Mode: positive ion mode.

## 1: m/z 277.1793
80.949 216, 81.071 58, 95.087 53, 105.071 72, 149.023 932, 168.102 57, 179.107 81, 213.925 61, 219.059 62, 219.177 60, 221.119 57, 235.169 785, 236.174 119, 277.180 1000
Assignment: Tentative composition C17H25O3+. RT 270 s.

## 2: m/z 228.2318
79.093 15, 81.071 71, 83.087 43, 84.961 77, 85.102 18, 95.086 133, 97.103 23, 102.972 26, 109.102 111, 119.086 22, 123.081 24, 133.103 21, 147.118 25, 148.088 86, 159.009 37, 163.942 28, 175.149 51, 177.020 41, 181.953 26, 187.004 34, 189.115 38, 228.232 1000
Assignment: Tentative composition C14H30NO+. RT 275 s.

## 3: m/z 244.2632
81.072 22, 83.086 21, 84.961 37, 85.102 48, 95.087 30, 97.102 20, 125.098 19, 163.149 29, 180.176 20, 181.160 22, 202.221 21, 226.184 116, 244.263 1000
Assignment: Tentative composition C15H34NO+. A better scan would help confirm this. RT 277 s.

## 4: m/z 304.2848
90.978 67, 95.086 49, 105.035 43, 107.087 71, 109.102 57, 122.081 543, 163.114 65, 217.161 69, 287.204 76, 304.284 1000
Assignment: Tentative formulas, best first: C17H38NO3+ (35% of fragment height). Small ions: 122.081 C4H12NO3+, 95.086 C7H11+. RT 279 s.

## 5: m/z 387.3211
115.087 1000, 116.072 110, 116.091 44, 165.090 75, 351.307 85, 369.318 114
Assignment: [M+H]+ of C21H42N2O4; a weak lead is 3-hydroxyhexadecanoyl ornithine, CCCCCCCCCCCCCC(O)CC(=O)NC(CCCN)C(=O)O or something close to it. Class: Carboxylic acids and derivatives. A better scan would help confirm this. RT 285 s.
Candidates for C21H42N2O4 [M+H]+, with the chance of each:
3-hydroxyhexadecanoyl ornithine, CCCCCCCCCCCCCC(O)CC(=O)NC(CCCN)C(=O)O: 58%
none of these: 42%

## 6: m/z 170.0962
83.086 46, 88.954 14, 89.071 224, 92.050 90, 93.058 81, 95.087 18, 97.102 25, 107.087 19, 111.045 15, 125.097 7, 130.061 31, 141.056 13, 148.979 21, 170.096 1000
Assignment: Composition C12H12N+; not identified further. RT 300 s.

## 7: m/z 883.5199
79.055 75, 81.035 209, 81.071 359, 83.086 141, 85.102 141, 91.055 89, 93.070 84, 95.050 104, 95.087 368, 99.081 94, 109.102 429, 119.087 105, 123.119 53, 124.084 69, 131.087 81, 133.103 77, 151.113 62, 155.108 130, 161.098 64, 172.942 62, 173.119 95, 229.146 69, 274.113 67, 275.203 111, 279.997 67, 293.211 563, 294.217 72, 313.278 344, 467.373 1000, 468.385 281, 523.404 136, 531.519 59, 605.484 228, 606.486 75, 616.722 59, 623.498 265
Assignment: Small ions: 109.102 C8H13+, 93.070 C7H9+. RT 301 s.

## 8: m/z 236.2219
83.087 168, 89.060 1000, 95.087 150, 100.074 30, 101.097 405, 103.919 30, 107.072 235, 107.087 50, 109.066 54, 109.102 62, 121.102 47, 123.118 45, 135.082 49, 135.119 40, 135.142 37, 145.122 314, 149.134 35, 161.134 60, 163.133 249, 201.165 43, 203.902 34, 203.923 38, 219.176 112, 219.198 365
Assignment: Tentatively 1-[2-(2-butoxyethoxy)ethoxy]butane, CCCCOCCOCCOCCCC (C12H26O3, [M+NH4]+). Class: Organooxygen compounds. A better scan would help confirm this. RT 302 s.
Candidates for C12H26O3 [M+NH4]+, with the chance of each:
1-[2-(2-butoxyethoxy)ethoxy]butane, CCCCOCCOCCOCCCC: 65%
none of these: 35%

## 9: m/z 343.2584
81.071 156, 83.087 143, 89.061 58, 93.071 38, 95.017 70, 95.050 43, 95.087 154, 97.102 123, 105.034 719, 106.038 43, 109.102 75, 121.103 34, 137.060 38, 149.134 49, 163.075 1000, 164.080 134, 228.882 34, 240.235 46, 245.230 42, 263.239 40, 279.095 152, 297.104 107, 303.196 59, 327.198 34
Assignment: Ion C18H35N2O4+, likely [M+NH4]+ of C18H31NO4; structure open. A better scan would help confirm this. RT 303 s.

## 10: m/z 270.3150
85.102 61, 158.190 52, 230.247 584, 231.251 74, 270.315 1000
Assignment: Tentative composition C18H40N+. A better scan would help confirm this. RT 304 s.

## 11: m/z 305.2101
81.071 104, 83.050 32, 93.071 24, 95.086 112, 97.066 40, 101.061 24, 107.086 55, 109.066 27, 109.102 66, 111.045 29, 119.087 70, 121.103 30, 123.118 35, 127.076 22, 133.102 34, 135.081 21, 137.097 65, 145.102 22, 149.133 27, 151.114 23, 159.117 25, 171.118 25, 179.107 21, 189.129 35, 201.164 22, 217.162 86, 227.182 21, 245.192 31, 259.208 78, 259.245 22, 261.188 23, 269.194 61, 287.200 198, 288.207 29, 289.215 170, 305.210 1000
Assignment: Precursor loses H2O to 287.200. Small ions: 159.117 C12H15+, 149.133 C11H17+, 135.081 C9H11O+, 133.102 C10H13+, 127.076 C7H11O2+, 95.086 C7H11+. RT 306 s.

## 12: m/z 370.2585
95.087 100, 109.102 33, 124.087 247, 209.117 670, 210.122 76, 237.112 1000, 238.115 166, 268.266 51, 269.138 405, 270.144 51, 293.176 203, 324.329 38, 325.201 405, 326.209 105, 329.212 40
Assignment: Tentative composition C20H36NO5+. RT 307 s.

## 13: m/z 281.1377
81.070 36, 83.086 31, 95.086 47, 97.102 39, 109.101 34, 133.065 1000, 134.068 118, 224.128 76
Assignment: Tentative composition C15H21O5+. The call may need more than this one scan. RT 311 s.

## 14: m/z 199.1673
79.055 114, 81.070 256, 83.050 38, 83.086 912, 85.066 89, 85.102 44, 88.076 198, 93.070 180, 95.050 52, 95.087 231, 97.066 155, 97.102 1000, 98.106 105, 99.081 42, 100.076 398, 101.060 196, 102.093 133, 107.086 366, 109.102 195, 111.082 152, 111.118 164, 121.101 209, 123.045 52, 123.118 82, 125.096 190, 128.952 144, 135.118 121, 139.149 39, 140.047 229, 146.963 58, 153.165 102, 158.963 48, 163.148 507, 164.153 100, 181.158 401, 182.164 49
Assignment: Ion C12H23O2+, likely [M+H]+ of C12H22O2; structure open. RT 311 s.

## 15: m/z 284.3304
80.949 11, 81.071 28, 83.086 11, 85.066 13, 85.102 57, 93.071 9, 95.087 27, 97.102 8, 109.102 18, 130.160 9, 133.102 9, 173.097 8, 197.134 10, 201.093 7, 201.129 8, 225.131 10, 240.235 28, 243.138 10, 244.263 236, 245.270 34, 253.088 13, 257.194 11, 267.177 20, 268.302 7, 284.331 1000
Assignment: Composition C19H42N+; not identified further. A better scan would help confirm this. RT 311 s.

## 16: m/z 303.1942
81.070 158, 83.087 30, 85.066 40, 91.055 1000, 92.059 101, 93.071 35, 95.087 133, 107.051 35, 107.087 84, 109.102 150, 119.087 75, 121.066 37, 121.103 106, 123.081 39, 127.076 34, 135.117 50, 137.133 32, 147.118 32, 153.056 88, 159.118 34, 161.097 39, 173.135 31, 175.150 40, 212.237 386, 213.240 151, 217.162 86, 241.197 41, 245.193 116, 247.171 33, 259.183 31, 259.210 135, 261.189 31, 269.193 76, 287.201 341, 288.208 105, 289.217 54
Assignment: Small ions: 109.102 C8H13+, 91.055 C7H7+, 81.070 C6H9+. RT 313 s.

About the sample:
Acquired on: Q Exactive
Study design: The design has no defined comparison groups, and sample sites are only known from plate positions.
Run details: method: Q Exactive, data-dependent MS/MS; run type: blank
Project: Wide MS Course Human Habitat Group 1
